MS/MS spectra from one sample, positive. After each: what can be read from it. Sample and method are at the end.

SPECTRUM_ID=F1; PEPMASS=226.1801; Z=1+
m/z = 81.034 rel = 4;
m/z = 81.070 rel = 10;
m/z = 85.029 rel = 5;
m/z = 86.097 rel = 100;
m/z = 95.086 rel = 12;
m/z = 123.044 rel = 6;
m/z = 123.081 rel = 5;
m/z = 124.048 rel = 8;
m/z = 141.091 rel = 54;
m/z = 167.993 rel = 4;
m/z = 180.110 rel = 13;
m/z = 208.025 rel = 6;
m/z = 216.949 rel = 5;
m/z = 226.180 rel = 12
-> C13H24NO2+; most likely C13H23NO2 as [M+H]+. No structure assigned. RT = 7.2 min

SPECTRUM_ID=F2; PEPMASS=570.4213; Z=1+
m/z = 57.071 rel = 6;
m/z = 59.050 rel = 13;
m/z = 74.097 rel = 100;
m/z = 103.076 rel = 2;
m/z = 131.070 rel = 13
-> Small ions: 131.070 C6H11O3+, 74.097 C4H12N+. Formula candidates: C28H60NO10+ (score 0.56, explains 58%). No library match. RT = 7.2 min

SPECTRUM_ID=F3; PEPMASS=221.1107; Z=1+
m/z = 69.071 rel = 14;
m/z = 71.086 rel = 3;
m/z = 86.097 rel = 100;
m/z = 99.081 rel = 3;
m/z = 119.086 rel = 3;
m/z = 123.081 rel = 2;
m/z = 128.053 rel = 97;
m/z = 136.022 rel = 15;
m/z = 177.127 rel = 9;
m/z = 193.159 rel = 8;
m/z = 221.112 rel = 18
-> [M+H]+ of C12H16N2S; a weak lead is N-phenylpiperidine-1-carbothioamide, S=C(Nc1ccccc1)N1CCCCC1 or something close to it. RT = 7.2 min.
Structure candidates for C12H16N2S [M+H]+, most likely first: N-phenylpiperidine-1-carbothioamide, S=C(Nc1ccccc1)N1CCCCC1 (0.41); none of these (0.59)

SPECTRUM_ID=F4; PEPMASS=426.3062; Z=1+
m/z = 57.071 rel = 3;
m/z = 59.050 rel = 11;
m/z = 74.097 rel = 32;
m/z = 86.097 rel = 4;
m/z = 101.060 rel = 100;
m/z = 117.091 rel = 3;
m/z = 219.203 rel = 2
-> Small ions: 101.060 C5H9O2+, 74.097 C4H12N+, 59.050 C3H7O+. Formula candidates: C20H44NO8+ (score 0.89, explains 85%). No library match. RT = 7.2 min

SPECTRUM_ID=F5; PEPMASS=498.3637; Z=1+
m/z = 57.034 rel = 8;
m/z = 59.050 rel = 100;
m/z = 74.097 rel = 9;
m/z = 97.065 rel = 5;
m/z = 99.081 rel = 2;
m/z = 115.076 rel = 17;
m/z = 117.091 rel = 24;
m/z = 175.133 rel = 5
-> C24H52NO9+; most likely C24H48O9 as [M+NH4]+. No structure assigned. Likely class: Organooxygen compounds. RT = 7.2 min

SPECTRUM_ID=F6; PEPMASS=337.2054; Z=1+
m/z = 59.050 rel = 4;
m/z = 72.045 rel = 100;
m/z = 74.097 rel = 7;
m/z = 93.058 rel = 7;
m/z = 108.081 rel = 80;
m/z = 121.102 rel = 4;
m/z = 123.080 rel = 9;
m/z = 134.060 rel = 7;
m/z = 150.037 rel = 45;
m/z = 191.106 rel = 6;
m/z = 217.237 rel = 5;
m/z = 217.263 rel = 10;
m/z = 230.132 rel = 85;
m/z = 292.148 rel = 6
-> Small ions: 108.081 C7H10N+, 74.097 C4H12N+, 72.045 C3H6NO+. Formula candidates: C17H29N4OS+ (score 0.34, explains 80%). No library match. RT = 7.2 min

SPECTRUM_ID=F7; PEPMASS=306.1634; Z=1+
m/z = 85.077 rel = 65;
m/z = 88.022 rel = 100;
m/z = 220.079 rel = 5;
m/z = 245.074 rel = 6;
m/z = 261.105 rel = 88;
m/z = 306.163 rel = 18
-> Precursor loses C2H7N to 261.105. Small ions: 85.077 C4H9N2+. Formula: undetermined. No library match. RT = 7.2 min

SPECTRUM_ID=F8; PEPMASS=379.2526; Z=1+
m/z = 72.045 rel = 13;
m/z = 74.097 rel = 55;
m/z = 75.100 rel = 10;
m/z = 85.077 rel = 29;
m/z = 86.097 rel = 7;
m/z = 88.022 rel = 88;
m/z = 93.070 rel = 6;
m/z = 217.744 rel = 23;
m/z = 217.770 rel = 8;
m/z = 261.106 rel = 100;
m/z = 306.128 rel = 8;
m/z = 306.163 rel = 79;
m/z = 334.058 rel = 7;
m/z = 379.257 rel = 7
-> Small ions: 93.070 C7H9+, 86.097 C5H12N+, 85.077 C4H9N2+, 74.097 C4H12N+, 72.045 C3H6NO+. Formula: undetermined. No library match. RT = 7.2 min

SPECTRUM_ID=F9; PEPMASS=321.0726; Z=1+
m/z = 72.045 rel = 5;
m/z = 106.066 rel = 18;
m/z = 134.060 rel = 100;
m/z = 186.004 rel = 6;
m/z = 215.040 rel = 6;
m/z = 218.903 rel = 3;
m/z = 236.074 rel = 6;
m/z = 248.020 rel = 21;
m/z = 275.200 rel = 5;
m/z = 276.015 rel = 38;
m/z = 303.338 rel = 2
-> Precursor loses C2H7N to 276.015. Small ions: 134.060 C8H8NO+, 106.066 C7H8N+. Formula candidates: C15H17N2O2S2+ (score 0.79, explains 82%). The first would be C15H16N2O2S2 as [M+H]+. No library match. RT = 7.3 min

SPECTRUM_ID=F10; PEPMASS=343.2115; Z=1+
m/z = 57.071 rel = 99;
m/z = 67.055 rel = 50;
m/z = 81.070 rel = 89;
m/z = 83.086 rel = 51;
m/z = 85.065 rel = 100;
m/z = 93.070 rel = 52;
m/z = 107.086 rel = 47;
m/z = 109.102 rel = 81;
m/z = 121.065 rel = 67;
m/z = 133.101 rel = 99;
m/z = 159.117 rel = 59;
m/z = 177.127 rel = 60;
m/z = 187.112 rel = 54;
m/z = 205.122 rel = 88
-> C18H31O6+; most likely C18H30O6 as [M+H]+. No structure assigned. RT = 7.3 min

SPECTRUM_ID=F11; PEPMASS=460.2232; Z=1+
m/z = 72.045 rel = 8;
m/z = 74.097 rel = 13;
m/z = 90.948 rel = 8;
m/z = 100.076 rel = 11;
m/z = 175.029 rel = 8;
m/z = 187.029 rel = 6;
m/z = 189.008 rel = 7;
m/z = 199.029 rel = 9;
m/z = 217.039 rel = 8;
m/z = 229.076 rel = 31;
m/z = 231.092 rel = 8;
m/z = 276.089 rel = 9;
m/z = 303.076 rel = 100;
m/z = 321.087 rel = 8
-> Small ions: 100.076 C5H10NO+, 74.097 C4H12N+, 72.045 C3H6NO+. Formula: undetermined. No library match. RT = 7.3 min

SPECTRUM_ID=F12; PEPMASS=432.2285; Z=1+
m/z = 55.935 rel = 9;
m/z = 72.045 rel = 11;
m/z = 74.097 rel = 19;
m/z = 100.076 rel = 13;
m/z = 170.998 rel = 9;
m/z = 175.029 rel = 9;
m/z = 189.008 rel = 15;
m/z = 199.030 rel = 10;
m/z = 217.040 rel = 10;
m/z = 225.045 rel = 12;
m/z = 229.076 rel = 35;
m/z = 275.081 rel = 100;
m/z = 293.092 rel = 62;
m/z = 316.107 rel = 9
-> Small ions: 100.076 C5H10NO+, 74.097 C4H12N+, 72.045 C3H6NO+. Formula: undetermined. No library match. RT = 7.3 min

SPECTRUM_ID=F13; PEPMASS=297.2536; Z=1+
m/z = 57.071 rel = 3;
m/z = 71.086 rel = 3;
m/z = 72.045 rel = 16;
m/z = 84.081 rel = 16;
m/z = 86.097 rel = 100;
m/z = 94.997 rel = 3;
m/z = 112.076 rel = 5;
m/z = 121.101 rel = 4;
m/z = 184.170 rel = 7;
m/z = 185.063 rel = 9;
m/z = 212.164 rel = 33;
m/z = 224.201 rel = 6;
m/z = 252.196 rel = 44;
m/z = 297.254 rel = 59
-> Precursor loses C2H7N to 252.196. Small ions: 86.097 C5H12N+, 84.081 C5H10N+, 72.045 C3H6NO+. Formula: undetermined. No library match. RT = 7.3 min

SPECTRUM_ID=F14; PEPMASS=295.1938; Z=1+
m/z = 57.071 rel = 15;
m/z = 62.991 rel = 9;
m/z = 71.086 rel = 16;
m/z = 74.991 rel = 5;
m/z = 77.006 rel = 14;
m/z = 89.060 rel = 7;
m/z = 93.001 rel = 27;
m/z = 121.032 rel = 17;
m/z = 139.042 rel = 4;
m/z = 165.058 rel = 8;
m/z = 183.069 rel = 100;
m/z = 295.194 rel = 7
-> Small ions: 89.060 C4H9O2+, 71.086 C5H11+. Formula: undetermined. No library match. RT = 7.3 min

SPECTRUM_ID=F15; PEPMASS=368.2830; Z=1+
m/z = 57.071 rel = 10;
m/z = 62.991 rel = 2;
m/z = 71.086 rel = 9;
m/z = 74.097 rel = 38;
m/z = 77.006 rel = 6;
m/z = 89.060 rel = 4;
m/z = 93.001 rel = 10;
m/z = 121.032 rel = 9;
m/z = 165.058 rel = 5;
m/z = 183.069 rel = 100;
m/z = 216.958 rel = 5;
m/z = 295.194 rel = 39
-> Tentative composition C18H42NO4S+. RT = 7.3 min

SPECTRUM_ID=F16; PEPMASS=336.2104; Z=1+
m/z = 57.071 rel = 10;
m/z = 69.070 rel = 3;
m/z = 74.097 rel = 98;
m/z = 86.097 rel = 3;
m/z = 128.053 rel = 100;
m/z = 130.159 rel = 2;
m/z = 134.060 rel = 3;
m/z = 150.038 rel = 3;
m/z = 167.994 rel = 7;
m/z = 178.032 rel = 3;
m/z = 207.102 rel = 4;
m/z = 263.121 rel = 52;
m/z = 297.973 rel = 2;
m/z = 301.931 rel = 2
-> Tentative composition C18H30N3OS+. RT = 7.3 min.
Structure candidates for C18H29N3OS [M+H]+, most likely first: 1-(4-acetylphenyl)-3-[5-(diethylamino)pentan-2-yl]thiourea, CCN(CC)CCCC(C)NC(=S)Nc1ccc(C(C)=O)cc1 (0.17); none of these (0.83)

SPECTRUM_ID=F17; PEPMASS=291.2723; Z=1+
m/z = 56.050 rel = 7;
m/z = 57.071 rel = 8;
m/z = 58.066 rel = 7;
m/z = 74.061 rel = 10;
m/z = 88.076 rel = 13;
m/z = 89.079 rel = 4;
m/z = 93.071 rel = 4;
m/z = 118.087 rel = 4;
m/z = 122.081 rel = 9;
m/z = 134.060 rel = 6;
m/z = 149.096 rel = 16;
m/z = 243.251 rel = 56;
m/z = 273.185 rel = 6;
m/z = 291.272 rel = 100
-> Small ions: 88.076 C4H10NO+, 74.061 C3H8NO+. Formula: undetermined. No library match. RT = 7.4 min

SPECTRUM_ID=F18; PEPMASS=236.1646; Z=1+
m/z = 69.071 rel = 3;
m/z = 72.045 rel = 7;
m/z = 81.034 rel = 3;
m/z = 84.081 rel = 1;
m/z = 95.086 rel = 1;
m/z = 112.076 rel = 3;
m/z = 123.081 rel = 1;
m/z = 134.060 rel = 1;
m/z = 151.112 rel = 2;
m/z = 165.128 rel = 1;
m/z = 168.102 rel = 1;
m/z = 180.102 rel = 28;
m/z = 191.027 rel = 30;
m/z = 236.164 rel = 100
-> Precursor loses C4H8 to 180.102. Composition C14H22NO2+; not identified further. RT = 7.4 min

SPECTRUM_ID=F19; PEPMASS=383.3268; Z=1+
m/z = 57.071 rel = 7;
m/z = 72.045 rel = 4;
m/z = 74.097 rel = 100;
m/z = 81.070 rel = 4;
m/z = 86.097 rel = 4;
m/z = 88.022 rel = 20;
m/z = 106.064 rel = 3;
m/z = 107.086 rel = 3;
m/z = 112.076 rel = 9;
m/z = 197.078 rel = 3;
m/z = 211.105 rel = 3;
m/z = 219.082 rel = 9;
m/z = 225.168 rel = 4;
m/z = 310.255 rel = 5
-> Small ions: 112.076 C6H10NO+, 74.097 C4H12N+. Formula candidates: C22H43N2O3+ (score 0.53, explains 41%). The first would be C22H42N2O3 as [M+H]+. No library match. RT = 7.4 min

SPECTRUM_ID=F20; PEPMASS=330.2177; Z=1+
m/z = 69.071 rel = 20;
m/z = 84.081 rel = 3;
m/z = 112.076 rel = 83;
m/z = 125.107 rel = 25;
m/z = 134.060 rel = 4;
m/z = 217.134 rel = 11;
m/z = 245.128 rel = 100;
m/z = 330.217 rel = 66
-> Tentative composition C19H28N3O2+. RT = 7.4 min.
Structure candidates for C19H27N3O2 [M+H]+, most likely first: CN(C(=O)N1CCCCC1)c1ccc(C(=O)N2CCCCC2)cc1 (in silico) (0.15); none of these (0.85)

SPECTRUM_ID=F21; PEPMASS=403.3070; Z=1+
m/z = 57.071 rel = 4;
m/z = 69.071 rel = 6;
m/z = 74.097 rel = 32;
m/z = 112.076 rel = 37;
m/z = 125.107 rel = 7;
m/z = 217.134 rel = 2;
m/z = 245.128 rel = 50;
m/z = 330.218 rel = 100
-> Small ions: 125.107 C7H13N2+, 112.076 C6H10NO+, 74.097 C4H12N+, 69.071 C5H9+. Formula: undetermined. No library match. RT = 7.4 min

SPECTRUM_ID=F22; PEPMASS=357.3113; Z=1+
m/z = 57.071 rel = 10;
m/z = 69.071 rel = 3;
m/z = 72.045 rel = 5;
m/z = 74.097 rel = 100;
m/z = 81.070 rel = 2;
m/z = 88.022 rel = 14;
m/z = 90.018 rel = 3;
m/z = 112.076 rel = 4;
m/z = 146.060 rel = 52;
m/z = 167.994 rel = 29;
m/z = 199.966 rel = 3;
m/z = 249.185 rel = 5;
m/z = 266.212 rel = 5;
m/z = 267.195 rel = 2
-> Tentative composition C20H41N2O3+. This ion alone may not settle the call. RT = 7.4 min

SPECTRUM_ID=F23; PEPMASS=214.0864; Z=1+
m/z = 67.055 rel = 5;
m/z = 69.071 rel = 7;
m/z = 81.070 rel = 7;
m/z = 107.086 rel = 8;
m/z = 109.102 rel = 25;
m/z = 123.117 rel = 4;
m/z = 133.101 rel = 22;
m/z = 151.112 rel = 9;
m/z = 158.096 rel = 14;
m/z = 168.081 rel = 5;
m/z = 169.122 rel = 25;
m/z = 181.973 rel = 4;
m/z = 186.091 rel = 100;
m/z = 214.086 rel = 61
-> Precursor loses CO to 186.091. Tentative composition C13H12NO2+. RT = 7.4 min

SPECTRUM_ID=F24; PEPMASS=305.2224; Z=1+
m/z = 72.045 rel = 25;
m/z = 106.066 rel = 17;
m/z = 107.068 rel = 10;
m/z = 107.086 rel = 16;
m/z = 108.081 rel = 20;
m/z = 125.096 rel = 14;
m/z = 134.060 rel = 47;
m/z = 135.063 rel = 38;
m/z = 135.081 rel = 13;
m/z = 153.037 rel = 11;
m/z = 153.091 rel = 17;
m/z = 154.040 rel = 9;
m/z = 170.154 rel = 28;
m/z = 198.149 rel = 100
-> [M+H]+ of C18H28N2O2; a weak lead is N,N,N'-trimethyl-N'-phenylnonanediamide, CN(C)C(=O)CCCCCCCC(=O)N(C)c1ccccc1 or something close to it. RT = 7.4 min.
Structure candidates for C18H28N2O2 [M+H]+, most likely first: N,N,N'-trimethyl-N'-phenylnonanediamide, CN(C)C(=O)CCCCCCCC(=O)N(C)c1ccccc1 (0.37); none of these (0.63)

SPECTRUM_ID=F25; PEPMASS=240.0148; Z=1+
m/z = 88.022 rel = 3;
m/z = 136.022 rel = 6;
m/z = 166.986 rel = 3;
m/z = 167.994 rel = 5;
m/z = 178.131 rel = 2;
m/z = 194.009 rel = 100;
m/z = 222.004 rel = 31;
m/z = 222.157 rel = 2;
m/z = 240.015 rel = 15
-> Precursor loses H2O to 222.004, CH2O2 to 194.009. [M+H]+ of C10H9NO2S2; best candidate, uncertain: 2-(1,3-benzothiazol-2-ylsulfanyl)propanoic acid, CC(Sc1nc2ccccc2s1)C(=O)O. RT = 7.4 min.
Structure candidates for C10H9NO2S2 [M+H]+, most likely first: 2-(1,3-benzothiazol-2-ylsulfanyl)propanoic acid, CC(Sc1nc2ccccc2s1)C(=O)O (0.55); none of these (0.45)

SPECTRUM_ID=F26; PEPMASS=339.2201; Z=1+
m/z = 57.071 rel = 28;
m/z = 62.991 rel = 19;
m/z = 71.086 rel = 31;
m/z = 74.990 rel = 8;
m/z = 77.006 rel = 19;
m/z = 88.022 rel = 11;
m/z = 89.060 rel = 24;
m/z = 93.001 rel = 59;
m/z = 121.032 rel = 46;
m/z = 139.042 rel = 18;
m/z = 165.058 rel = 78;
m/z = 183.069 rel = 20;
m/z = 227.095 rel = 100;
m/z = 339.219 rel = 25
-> C16H35O5S+; most likely C16H34O5S as [M+H]+. No structure assigned. RT = 7.4 min

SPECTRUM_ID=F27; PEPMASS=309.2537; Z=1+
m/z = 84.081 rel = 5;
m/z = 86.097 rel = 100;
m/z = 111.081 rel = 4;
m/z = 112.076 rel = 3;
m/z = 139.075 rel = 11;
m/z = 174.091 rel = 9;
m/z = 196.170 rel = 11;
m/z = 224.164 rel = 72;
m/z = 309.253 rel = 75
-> [M+H]+ of C18H32N2O2; best candidate, uncertain: 1,8-di(piperidin-1-yl)octane-1,8-dione, O=C(CCCCCCC(=O)N1CCCCC1)N1CCCCC1. RT = 7.4 min.
Structure candidates for C18H32N2O2 [M+H]+, most likely first: 1,8-di(piperidin-1-yl)octane-1,8-dione, O=C(CCCCCCC(=O)N1CCCCC1)N1CCCCC1 (0.55); none of these (0.45)

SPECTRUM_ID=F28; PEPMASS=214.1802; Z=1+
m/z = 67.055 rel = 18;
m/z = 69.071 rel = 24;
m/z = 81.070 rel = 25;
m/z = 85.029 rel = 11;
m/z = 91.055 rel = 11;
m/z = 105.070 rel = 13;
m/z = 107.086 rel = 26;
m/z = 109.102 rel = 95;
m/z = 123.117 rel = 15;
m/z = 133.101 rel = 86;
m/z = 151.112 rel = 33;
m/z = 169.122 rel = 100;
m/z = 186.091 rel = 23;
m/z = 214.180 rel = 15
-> Precursor loses C2H7N to 169.122, C3H9NO2 to 123.117. Tentative composition C12H24NO2+. RT = 7.4 min

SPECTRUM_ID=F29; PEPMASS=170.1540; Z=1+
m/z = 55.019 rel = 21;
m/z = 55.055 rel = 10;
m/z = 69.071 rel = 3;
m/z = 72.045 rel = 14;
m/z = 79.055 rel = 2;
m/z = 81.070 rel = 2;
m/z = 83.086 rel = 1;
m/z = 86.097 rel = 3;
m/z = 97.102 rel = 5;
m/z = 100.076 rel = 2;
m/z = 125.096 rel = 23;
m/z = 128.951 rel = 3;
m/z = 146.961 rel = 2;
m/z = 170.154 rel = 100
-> Precursor loses C2H7N to 125.096. Tentatively the lipid FA 8:1 amide of dimethylamine (C10H19NO, [M+H]+). RT = 7.4 min

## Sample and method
Acquired on: Q Exactive HF
Preparation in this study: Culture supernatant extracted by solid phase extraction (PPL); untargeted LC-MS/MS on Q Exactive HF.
Sample: extract: solid phase extraction (PPL); material: culture supernatant
Data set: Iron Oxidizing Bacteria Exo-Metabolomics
